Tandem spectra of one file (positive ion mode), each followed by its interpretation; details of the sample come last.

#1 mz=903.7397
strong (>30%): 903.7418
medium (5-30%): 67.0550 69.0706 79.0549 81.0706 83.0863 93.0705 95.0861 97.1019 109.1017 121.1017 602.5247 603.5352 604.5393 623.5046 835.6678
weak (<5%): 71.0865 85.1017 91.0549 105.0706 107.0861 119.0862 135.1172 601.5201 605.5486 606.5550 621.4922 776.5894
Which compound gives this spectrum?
Composition C57H100NaO6+; not identified further. Class: Glycerolipids. Elutes at 327 s.
Peak formulas, by exact mass: 67.0550 = C5H7+; 69.0706 = C5H9+; 71.0865 = C5H11+; 79.0549 = C6H7+; 81.0706 = C6H9+; 83.0863 = C6H11+; 85.1017 = C6H13+; 91.0549 = C7H7+; 93.0705 = C7H9+; 95.0861 = C7H11+; 97.1019 = C7H13+; 105.0706 = C8H9+; 107.0861 = C8H11+; 109.1017 = C8H13+; 119.0862 = C9H11+; 121.1017 = C9H13+; 135.1172 = C10H15+; 605.5486 = C37H74NaO4+; 621.4922 = C41H65O4+; 903.7418 = precursor

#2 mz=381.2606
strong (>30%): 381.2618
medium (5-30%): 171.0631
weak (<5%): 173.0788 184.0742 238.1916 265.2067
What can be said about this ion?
Ion formula probably C20H38NaO5+. Elutes at 326 s.
Peak formulas, by exact mass: 171.0631 = C6H12NaO4+; 173.0788 = C6H14NaO4+; 381.2618 = precursor

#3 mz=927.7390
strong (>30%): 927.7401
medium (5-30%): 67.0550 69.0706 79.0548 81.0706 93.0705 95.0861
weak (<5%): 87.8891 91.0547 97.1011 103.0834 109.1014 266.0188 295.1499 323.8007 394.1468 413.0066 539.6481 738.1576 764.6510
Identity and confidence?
C59H100NaO6+; most likely C59H100O6 as [M+Na]+. No structure assigned. Class: Glycerolipids. A better scan would help confirm this. Elutes at 325 s.
Peak formulas, by exact mass: 67.0550 = C5H7+; 69.0706 = C5H9+; 79.0548 = C6H7+; 81.0706 = C6H9+; 91.0547 = C7H7+; 93.0705 = C7H9+; 95.0861 = C7H11+; 97.1011 = C7H13+; 109.1014 = C8H13+; 266.0188 = C13H7NaO5+•; 295.1499 = C23H19+; 927.7401 = precursor

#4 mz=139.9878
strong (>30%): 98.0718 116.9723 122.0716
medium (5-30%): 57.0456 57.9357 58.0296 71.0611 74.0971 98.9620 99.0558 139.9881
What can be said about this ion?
No formula scored well. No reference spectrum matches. Elutes at 330 s.

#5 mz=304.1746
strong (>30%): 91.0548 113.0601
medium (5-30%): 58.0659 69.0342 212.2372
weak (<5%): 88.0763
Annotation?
Likely C=C(C)C(=O)OCCOCCOCCOC(=O)C(=C)C (C14H22O6, [M+NH4]+). Class: Carboxylic acids and derivatives. Elutes at 324 s.
Candidates for C14H22O6 [M+NH4]+, with the chance of each: C=C(C)C(=O)OCCOCCOCCOC(=O)C(=C)C (75%); not listed (25%)
Peak formulas, by exact mass: 69.0342 = C4H5O+ (*C(=O)C(=C)C); 91.0548 = C7H7+; 113.0601 = C6H9O2+ (*CCOC(=O)C(=C)C)

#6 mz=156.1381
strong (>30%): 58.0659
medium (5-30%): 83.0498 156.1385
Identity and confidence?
Likely Triacetonamine, CC1(C)CC(=O)CC(C)(C)N1 (C9H17NO, [M+H]+). Class: Piperidines. Elutes at 330 s.
Candidates for C9H17NO [M+H]+, with the chance of each: Triacetonamine, CC1(C)CC(=O)CC(C)(C)N1 (86%); not listed (14%)
Peak formulas, by exact mass: 58.0659 = C3H8N+ loss of C6H10O; 83.0498 = C5H7O+ loss of C4H11N; 156.1385 = precursor

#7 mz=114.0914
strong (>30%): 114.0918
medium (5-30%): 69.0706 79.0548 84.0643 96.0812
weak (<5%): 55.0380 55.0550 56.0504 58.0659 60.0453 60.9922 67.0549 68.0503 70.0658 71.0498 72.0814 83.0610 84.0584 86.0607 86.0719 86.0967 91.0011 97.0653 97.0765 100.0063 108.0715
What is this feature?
Composition C6H12NO+; not identified further. Elutes at 330 s.
Peak formulas, by exact mass: 55.0550 = C4H7+ loss of C2H5NO; 56.0504 = C3H6N+ loss of C3H6O; 58.0659 = C3H8N+ loss of C3H4O; 60.0453 = C2H6NO+ loss of C4H6; 67.0549 = C5H7+ loss of CH5NO; 68.0503 = C4H6N+ loss of C2H6O; 69.0706 = C5H9+ loss of CH3NO; 70.0658 = C4H8N+ loss of C2H4O; 71.0498 = C4H7O+ loss of C2H5N; 72.0814 = C4H10N+ loss of C2H2O; 79.0548 = C6H7+ loss of H2O + NH3; 86.0607 = C4H8NO+ loss of C2H4; 86.0967 = C5H12N+ loss of CO; 96.0812 = C6H10N+ loss of H2O; 97.0653 = C6H9O+ loss of NH3; 114.0918 = precursor

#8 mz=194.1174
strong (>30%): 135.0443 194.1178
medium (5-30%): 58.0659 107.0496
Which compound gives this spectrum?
C11H16NO2+; most likely C11H16NO2 as [M]+. No structure assigned. Elutes at 330 s.
Candidates for C11H16NO2 [M]+, with the chance of each: (4-carboxyphenyl)methyl-trimethylazanium, C[N+](C)(C)Cc1ccc(C(=O)O)cc1 (57%); (3-carboxyphenyl)methyl-trimethylazanium, C[N+](C)(C)Cc1cccc(C(=O)O)c1 (6%); not listed (37%)
Peak formulas, by exact mass: 58.0659 = C3H8N+; 107.0496 = C7H7O+ loss of C4H9NO; 135.0443 = C8H7O2+ loss of C3H9N; 194.1178 = precursor

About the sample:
Sample origin: Mus musculus
MS platform: Q Exactive Plus
Treatment: influenza A virus infection
Method: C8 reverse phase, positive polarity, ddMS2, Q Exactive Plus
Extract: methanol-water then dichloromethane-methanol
Material: lung tissue
Health: influenza
Project: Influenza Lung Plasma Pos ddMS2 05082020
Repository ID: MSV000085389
